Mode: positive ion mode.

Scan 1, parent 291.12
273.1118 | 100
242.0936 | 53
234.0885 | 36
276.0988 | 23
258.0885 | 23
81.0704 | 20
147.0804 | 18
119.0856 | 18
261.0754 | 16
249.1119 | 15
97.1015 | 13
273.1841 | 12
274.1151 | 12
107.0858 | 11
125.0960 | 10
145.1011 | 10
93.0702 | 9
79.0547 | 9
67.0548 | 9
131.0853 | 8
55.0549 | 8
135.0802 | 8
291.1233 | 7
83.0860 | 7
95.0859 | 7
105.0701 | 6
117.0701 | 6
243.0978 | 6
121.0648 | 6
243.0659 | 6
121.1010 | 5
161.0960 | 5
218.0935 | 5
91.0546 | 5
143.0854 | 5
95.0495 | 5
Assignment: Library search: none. No formula scored well. Small ions: 135.0802 C9H11O+, 131.0853 C10H11+, 125.0960 C8H13O+, 121.0648 C8H9O+, 119.0856 C9H11+, 117.0701 C9H9+, 107.0858 C8H11+, 105.0701 C8H9+, 97.1015 C7H13+, 95.0859 C7H11+, 95.0495 C6H7O+, 93.0702 C7H9+, 91.0546 C7H7+, 83.0860 C6H11+, 81.0704 C6H9+, 79.0547 C6H7+, 67.0548 C5H7+. Retention 285 s.

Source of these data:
Species: Euphorbiaceae
Mass spectrometer: Q-Exactive Plus
Study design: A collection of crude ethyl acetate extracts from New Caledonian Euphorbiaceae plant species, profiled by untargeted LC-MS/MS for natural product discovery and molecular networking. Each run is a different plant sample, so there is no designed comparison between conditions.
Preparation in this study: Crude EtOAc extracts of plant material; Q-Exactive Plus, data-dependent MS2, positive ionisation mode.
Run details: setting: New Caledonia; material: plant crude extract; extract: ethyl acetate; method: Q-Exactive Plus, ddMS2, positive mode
Dataset: New Caledonian Euphorbiaceae part1
